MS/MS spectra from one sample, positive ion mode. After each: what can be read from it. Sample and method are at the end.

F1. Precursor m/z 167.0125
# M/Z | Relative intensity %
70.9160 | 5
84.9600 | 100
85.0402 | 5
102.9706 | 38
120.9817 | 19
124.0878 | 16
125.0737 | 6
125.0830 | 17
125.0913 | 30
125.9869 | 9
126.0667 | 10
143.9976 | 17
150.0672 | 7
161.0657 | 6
Reads as inorganic or metal-containing ion. It comes off at 304 s.

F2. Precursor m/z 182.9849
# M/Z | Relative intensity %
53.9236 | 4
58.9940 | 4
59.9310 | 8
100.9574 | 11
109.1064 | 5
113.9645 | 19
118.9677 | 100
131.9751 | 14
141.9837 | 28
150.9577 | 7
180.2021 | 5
Reads as inorganic or metal-containing ion. It comes off at 321 s.

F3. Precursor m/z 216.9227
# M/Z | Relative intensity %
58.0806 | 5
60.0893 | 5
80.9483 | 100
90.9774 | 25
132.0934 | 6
Reads as inorganic or metal-containing ion. It comes off at 360 s.

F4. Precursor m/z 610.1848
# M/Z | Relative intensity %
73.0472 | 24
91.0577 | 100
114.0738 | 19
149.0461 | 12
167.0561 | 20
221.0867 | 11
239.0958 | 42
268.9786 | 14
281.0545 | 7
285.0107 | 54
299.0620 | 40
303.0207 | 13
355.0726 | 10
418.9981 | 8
Reads as siloxane background ion. It comes off at 411 s.

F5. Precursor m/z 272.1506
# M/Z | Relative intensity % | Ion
120.8933 | 5 | 
148.0879 | 13 | C8H10N3+
192.9230 | 5 | 
230.1407 | 100 | C12H16N5+ (loss of C2H2O)
231.1248 | 35 | C12H15N4O+ (loss of C2H3N)
272.1514 | 63 | C14H18N5O+ precursor
Best ion formula, uncertain: C14H18N5O+. Another ion of the same compound would help confirm this. It comes off at 469 s.

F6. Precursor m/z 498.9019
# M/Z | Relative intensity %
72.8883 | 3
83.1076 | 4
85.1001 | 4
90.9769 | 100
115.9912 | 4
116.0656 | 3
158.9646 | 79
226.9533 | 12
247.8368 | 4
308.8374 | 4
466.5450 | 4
Likely salt cluster ion: C7H3O10F6Na6+. It comes off at 470 s.

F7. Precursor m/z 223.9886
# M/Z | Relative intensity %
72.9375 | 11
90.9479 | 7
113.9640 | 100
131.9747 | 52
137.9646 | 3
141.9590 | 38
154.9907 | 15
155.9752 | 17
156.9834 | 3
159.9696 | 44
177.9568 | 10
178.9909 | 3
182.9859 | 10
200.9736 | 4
Reads as inorganic or metal-containing ion. It comes off at 472 s.

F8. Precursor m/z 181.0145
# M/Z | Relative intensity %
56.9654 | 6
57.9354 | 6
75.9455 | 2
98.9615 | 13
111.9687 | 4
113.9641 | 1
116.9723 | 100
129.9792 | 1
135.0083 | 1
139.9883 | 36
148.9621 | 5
Reads as inorganic or metal-containing ion. It comes off at 473 s.

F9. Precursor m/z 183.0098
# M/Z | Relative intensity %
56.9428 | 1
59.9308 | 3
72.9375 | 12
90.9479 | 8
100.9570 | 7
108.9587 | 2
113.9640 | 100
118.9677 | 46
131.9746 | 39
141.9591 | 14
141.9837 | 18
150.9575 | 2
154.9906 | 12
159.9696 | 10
Reads as inorganic or metal-containing ion. It comes off at 473 s.

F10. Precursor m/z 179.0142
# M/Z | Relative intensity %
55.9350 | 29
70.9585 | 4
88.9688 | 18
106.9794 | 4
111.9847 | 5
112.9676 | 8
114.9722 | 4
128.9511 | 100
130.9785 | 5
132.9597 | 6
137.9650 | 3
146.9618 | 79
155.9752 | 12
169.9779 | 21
Reads as inorganic or metal-containing ion. It comes off at 473 s.

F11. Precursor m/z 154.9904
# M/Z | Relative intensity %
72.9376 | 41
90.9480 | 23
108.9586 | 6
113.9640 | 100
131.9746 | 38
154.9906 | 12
Reads as inorganic or metal-containing ion. It comes off at 473 s.

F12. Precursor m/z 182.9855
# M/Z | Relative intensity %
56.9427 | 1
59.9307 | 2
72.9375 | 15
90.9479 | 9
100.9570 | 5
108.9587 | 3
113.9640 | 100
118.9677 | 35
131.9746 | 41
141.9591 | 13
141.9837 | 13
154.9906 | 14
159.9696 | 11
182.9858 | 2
Reads as inorganic or metal-containing ion. It comes off at 474 s.

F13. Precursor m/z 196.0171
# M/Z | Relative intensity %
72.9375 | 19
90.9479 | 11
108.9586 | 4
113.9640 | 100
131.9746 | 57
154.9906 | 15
Reads as inorganic or metal-containing ion. It comes off at 474 s.

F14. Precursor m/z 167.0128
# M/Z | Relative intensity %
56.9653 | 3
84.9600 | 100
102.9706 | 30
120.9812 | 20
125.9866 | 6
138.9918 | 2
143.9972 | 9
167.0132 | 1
Reads as inorganic or metal-containing ion. It comes off at 474 s.

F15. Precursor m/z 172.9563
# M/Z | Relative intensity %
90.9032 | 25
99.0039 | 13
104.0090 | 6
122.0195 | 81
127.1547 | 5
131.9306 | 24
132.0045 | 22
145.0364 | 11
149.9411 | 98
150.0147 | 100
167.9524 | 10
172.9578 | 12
Likely iron adduct ion: FeC4H6N2Cl+. A better scan would help confirm this. It comes off at 475 s.

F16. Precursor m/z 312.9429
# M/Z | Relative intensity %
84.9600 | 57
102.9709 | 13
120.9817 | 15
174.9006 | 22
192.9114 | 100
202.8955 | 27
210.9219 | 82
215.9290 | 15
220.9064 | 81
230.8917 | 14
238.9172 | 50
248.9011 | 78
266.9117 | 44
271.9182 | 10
Reads as inorganic or metal-containing ion. It comes off at 475 s.

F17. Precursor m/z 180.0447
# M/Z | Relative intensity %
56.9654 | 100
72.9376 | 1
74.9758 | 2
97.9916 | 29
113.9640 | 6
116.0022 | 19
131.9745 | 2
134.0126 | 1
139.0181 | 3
Likely calcium adduct ion: CaC6H10N3O+. It comes off at 476 s.

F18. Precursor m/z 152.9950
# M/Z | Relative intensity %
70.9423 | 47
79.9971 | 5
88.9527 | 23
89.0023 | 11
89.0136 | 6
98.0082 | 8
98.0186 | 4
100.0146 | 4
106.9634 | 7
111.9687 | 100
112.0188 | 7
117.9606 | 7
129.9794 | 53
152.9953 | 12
Reads as inorganic or metal-containing ion. It comes off at 476 s.

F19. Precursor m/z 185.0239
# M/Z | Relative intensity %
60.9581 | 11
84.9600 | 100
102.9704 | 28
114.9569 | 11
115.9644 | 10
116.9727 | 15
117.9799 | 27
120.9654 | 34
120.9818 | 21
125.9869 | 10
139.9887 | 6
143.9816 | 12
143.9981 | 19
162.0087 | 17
Reads as inorganic or metal-containing ion. It comes off at 477 s.

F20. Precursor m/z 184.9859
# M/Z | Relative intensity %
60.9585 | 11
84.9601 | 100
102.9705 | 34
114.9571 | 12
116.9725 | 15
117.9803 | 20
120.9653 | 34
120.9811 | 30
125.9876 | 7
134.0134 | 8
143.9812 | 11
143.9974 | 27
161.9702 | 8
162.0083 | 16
Reads as inorganic or metal-containing ion. It comes off at 478 s.

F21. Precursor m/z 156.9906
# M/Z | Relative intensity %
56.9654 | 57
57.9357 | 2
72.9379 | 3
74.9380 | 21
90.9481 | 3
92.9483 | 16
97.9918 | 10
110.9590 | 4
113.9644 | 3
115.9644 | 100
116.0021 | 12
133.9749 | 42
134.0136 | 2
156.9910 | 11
Reads as inorganic or metal-containing ion. It comes off at 478 s.

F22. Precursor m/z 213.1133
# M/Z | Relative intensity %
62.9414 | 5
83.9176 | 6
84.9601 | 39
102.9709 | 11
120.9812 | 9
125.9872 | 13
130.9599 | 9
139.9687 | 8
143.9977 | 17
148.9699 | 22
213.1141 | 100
Best ion formula, uncertain: C12H13N4+. Another ion of the same compound would help confirm this. Some main peaks are unassigned, so the spectrum may be mixed. It comes off at 478 s.

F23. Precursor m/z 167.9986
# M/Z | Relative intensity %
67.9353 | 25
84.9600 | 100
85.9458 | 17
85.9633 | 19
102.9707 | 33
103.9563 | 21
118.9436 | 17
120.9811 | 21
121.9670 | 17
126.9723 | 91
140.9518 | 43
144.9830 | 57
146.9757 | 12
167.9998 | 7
Reads as inorganic or metal-containing ion. It comes off at 478 s.

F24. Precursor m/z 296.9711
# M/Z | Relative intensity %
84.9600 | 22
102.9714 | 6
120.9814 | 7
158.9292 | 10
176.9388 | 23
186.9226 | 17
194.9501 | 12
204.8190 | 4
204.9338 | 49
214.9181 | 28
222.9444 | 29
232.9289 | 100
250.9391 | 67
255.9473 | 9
Reads as inorganic or metal-containing ion. It comes off at 479 s.

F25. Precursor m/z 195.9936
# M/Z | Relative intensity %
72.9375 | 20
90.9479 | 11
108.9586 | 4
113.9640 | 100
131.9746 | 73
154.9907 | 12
Reads as inorganic or metal-containing ion. It comes off at 479 s.

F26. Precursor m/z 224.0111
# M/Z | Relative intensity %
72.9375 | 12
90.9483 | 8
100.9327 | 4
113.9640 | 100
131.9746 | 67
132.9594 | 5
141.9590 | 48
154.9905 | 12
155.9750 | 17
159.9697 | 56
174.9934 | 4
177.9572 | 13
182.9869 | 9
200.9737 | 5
Reads as inorganic or metal-containing ion. It comes off at 480 s.

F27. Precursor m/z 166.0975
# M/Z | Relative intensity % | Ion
65.9911 | 2 | 
102.0222 | 10 | 
120.0336 | 3 | 
124.0873 | 100 | C6H10N3+ (loss of C2H2O)
124.9785 | 3 | 
125.0719 | 8 | C6H9N2O+ (loss of C2H3N)
125.0832 | 2 | 
142.9682 | 2 | 
166.0981 | 27 | C8H12N3O+ precursor
C8H12N3O+; most likely C8H11N3O as [M+H]+. No structure assigned. It comes off at 480 s.

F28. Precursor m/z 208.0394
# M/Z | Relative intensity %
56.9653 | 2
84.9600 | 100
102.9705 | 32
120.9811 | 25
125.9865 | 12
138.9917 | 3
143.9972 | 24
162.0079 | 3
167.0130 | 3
Likely calcium adduct ion: CaC7H10N3O2+. It comes off at 484 s.

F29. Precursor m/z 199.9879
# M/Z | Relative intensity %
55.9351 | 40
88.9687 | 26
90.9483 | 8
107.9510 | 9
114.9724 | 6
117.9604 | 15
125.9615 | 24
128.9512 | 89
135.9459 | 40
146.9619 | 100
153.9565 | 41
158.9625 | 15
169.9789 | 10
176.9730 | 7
Reads as inorganic or metal-containing ion. It comes off at 495 s.

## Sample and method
Acquired on: Q Exactive
This injection: run type: blank; method: Q Exactive
Title: ThermoFisher vial caps septum contaminants
Accession: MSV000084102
